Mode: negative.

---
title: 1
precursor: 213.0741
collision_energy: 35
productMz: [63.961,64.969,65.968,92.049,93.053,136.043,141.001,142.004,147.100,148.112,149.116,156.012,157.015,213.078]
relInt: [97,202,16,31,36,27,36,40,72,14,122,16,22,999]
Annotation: Low-mass fragments fit 92.049 C6H6N-. The spectrum may be mixed. Retention time: 44 s.

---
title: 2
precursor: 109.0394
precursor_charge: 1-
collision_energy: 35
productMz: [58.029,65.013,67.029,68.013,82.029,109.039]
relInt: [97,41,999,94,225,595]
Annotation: Losses from the precursor: HCN to 82.029, C2H2O to 67.029. Low-mass fragments fit 82.029 C4H4NO-, 68.013 C3H2NO-, 67.029 C3H3N2-. Retention time: 72 s.

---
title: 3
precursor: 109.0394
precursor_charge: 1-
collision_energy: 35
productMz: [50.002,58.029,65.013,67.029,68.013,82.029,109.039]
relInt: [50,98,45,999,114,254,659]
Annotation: Losses from the precursor: HCN to 82.029, C2H2O to 67.029. Low-mass fragments fit 82.029 C4H4NO-, 68.013 C3H2NO-, 67.029 C3H3N2-. Retention time: 60 s.

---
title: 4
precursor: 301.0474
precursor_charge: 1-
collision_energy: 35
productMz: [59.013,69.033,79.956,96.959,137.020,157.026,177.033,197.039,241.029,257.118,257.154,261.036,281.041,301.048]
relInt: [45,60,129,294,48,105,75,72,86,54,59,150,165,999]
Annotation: Low-mass fragments fit 59.013 C2H3O2-. Retention time: 92 s.

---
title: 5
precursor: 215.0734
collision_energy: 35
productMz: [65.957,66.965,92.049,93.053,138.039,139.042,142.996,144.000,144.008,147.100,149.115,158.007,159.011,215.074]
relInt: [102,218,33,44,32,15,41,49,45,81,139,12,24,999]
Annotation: Unassigned. Retention time: 80 s.

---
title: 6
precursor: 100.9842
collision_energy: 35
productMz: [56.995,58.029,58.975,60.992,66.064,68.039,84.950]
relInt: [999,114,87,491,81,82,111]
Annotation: Losses from the precursor: CO2 to 56.995. Retention time: 50 s.

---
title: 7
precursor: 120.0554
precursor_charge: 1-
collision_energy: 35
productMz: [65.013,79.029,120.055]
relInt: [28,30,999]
assignment: ["C3HN2- (loss of C3H5N)","C4H3N2- (loss of C2H3N)","C6H6N3- (precursor)"]
Annotation: C6H6N3-; most likely C6H7N3 as [M-H]-. No structure assigned. Retention time: 85 s.

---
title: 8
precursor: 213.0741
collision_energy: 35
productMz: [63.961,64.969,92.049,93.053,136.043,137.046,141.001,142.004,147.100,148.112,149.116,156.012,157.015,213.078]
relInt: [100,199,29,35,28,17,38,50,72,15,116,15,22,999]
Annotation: Low-mass fragments fit 92.049 C6H6N-. The spectrum may be mixed. Retention time: 68 s.

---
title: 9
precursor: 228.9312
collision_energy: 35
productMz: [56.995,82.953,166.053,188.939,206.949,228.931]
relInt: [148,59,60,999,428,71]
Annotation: Likely inorganic or metal-containing ion. Retention time: 51 s.

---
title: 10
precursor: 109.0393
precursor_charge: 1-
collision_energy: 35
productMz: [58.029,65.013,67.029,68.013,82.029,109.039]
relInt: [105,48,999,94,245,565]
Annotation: Losses from the precursor: HCN to 82.029, C2H2O to 67.029. Low-mass fragments fit 82.029 C4H4NO-, 68.013 C3H2NO-, 67.029 C3H3N2-. Retention time: 95 s.

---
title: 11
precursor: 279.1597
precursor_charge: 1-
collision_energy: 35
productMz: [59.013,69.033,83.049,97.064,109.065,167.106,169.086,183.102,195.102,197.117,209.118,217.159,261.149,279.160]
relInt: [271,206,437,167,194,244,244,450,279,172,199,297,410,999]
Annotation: Low-mass fragments fit 59.013 C2H3O2-. Retention time: 90 s.

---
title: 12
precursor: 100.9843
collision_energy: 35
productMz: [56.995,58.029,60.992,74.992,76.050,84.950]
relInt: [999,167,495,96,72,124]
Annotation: Losses from the precursor: CO2 to 56.995. Retention time: 85 s.

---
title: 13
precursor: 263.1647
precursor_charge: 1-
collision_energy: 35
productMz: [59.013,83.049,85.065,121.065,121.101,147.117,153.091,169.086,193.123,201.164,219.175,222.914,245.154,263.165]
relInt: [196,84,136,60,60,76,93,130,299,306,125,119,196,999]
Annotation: Low-mass fragments fit 169.086 C9H13O3-, 153.091 C9H13O2-, 147.117 C11H15-, 121.101 C9H13-, 121.065 C8H9O-, 59.013 C2H3O2-. Retention time: 86 s.

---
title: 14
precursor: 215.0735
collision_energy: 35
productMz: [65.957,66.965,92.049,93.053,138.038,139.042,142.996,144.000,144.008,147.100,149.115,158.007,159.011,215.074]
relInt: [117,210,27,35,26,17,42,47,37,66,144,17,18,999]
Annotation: Unknown. Retention time: 67 s.

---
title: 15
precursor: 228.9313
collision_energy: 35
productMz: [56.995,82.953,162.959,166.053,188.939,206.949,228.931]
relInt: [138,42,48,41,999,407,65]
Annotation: Likely inorganic or metal-containing ion. Retention time: 75 s.

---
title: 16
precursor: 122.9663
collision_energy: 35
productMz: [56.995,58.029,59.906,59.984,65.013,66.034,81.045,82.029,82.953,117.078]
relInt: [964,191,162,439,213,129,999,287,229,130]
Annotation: Not annotated. Retention time: 47 s.

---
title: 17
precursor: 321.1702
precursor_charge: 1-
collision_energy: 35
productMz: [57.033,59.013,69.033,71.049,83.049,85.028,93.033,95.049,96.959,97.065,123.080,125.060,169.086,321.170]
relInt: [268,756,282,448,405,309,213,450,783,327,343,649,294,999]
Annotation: Low-mass fragments fit 169.086 C9H13O3-, 125.060 C7H9O2-, 123.080 C8H11O-, 85.028 C4H5O2-, 59.013 C2H3O2-, 57.033 C3H5O-. Retention time: 90 s.

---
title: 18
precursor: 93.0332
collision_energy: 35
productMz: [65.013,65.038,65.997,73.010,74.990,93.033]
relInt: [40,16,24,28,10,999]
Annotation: Losses from the precursor: CO to 65.038. Low-mass fragments fit 65.038 C5H5-. Retention time: 75 s.

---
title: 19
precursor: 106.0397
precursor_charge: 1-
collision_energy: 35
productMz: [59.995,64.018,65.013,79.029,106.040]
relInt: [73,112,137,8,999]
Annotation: Low-mass fragments fit 79.029 C4H3N2-, 64.018 C4H2N-. Retention time: 89 s.

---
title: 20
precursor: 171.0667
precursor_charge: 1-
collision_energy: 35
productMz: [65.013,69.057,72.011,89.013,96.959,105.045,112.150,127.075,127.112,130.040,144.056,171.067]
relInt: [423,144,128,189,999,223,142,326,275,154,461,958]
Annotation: The ion is C9H7N4-. Possibly formed in the source. Retention time: 51 s.

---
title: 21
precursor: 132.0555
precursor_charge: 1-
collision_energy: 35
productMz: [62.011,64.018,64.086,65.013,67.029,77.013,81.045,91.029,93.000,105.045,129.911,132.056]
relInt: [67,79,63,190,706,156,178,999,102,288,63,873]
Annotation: Losses from the precursor: HCN to 105.045. Low-mass fragments fit 105.045 C6H5N2-, 91.029 C5H3N2-, 64.018 C4H2N-. Retention time: 85 s.

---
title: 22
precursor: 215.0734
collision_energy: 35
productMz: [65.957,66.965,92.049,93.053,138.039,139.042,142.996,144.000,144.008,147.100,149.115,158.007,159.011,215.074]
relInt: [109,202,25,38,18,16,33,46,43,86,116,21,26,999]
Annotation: No annotation. Retention time: 43 s.

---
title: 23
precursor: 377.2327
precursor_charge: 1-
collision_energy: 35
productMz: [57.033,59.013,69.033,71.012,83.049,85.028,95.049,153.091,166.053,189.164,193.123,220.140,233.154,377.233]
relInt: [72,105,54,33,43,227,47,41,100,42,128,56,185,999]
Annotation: Low-mass fragments fit 153.091 C9H13O2-, 85.028 C4H5O2-, 71.012 C3H3O2-, 59.013 C2H3O2-, 57.033 C3H5O-. Retention time: 89 s.

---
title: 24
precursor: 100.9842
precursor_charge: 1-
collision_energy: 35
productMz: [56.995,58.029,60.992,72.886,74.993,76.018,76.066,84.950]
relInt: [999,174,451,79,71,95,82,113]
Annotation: Losses from the precursor: CO2 to 56.995. Retention time: 61 s.

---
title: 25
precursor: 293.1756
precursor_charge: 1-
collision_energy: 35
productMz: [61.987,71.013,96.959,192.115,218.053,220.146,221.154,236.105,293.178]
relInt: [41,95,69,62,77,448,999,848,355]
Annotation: The ion is C17H25O4-. A better scan would help confirm this. Retention time: 69 s.

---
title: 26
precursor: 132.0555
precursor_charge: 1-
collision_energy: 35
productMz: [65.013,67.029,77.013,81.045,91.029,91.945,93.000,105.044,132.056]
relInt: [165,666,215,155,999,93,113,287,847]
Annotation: Losses from the precursor: HCN to 105.044. Low-mass fragments fit 105.044 C6H5N2-, 91.029 C5H3N2-. Retention time: 61 s.

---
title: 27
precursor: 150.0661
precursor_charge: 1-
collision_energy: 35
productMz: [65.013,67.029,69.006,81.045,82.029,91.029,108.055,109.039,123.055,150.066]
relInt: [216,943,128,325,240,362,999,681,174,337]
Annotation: Losses from the precursor: HCN to 123.055, C2H2O to 108.055. Low-mass fragments fit 109.039 C5H5N2O-, 91.029 C5H3N2-, 82.029 C4H4NO-, 81.045 C4H5N2-, 67.029 C3H3N2-. Retention time: 64 s.

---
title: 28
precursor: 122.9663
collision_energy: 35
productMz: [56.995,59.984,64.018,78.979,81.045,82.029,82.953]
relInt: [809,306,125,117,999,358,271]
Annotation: Unassigned. Retention time: 69 s.

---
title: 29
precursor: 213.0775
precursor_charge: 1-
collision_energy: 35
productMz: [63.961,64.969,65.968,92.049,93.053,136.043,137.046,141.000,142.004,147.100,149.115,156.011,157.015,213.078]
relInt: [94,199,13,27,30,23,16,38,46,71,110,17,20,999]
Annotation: Low-mass fragments fit 92.049 C6H6N-. Retention time: 79 s.

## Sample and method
Instrument: Q Exactive
This injection: method: HILIC negative mode DDA; setting: Puget Sound seawater, 8 m depth, summer; dose: 90 nM; latitude and longitude as deposited: 48.15 N, 123.01 W; material: marine particulate matter on filter; time: 96 hours; treatment: 13C7,15N-labelled homarine
Dataset: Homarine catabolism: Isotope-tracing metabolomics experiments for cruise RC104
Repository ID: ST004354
